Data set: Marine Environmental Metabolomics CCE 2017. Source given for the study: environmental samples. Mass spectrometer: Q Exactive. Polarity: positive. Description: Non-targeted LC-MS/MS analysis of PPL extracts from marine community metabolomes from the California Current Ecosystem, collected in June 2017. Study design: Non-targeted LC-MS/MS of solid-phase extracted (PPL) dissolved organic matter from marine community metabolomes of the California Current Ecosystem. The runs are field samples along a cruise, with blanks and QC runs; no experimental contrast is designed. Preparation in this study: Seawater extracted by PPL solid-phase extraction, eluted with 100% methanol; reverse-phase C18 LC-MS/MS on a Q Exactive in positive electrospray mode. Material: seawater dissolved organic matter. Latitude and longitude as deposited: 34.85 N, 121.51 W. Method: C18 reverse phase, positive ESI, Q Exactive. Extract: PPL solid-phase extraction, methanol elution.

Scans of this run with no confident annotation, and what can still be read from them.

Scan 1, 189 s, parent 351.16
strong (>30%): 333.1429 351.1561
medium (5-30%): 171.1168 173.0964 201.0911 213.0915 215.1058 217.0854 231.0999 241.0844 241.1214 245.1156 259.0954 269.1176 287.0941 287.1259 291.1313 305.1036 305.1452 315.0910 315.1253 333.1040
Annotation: By mass alone: 171.1168 C13H15+.

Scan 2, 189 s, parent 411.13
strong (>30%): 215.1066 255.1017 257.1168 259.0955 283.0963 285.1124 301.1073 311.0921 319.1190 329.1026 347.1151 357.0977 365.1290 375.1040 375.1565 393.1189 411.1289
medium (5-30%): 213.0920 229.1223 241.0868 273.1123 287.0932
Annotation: Unassigned.

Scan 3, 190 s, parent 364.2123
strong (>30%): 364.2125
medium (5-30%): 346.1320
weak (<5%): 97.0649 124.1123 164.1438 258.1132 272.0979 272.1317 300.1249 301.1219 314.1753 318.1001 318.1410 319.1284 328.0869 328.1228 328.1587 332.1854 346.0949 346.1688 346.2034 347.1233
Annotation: By mass alone: 164.1438 C11H18N+, 124.1123 C8H14N+, 97.0649 C6H9O+.

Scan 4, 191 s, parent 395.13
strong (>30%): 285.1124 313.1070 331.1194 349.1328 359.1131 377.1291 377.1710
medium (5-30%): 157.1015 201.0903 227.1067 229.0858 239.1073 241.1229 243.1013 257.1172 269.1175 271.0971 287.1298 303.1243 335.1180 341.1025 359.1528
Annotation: By mass alone: 157.1015 C12H13+.

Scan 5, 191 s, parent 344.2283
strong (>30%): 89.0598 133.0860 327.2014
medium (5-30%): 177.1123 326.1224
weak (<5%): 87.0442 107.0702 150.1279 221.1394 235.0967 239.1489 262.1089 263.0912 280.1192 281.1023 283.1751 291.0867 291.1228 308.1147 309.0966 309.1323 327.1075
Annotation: By mass alone: 133.0860 C6H13O3+, 89.0598 C4H9O2+.

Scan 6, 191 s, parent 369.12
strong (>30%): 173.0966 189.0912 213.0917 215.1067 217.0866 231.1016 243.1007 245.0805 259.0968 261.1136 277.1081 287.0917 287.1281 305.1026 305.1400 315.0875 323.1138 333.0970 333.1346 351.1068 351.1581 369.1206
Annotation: No annotation.

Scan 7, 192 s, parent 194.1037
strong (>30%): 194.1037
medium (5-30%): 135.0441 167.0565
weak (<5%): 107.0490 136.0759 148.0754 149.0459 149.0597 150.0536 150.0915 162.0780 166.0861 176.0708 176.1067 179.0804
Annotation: Likely siloxane background ion. Estimated probability 0.95.

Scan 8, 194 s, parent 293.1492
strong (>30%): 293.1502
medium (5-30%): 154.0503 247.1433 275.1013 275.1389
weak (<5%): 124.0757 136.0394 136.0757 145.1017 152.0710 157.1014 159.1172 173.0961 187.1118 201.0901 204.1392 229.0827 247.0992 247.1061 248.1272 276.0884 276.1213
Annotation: By mass alone: 159.1172 C12H15+, 157.1014 C12H13+, 154.0503 C7H8NO3+, 152.0710 C8H10NO2+, 145.1017 C11H13+, 136.0757 C8H10NO+, 124.0757 C7H10NO+.

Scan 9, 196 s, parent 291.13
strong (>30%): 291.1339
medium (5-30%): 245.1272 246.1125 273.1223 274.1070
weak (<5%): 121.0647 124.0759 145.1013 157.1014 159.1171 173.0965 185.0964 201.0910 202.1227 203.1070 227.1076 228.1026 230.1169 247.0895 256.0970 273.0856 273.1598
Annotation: By mass alone: 124.0759 C7H10NO+, 121.0647 C8H9O+.

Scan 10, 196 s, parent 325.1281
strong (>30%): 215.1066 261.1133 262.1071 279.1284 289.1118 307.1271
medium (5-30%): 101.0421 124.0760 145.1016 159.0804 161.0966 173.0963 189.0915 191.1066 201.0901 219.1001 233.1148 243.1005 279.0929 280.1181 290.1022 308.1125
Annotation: By mass alone: 145.1016 C11H13+, 124.0760 C7H10NO+.

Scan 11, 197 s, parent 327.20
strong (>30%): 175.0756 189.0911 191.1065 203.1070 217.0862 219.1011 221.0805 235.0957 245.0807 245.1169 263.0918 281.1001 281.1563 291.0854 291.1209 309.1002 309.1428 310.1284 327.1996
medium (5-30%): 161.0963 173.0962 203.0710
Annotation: Unassigned.

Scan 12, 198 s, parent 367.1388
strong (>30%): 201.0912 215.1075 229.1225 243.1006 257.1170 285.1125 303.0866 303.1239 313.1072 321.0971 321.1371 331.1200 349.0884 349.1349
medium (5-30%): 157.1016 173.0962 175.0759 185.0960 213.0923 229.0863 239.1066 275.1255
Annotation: By mass alone: 157.1016 C12H13+.

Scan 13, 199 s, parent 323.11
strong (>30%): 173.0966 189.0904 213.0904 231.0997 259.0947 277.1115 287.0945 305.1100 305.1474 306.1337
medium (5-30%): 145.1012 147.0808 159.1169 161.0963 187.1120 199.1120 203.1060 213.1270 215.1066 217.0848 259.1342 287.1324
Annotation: Reads as calcium adduct ion (CaC14H23N2O2S+). Estimated probability 0.55.

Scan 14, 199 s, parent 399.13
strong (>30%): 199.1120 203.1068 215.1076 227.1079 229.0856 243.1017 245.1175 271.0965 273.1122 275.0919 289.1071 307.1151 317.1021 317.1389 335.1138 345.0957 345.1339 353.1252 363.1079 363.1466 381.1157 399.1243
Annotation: Reads as calcium adduct ion (CaC15H28O8Na+). Estimated probability 0.84.

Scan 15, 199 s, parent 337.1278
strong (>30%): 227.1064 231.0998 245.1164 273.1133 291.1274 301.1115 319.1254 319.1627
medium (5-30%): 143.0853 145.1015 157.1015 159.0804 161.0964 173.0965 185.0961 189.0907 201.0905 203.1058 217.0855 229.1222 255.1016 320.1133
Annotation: By mass alone: 157.1015 C12H13+, 145.1015 C11H13+, 143.0853 C11H11+.
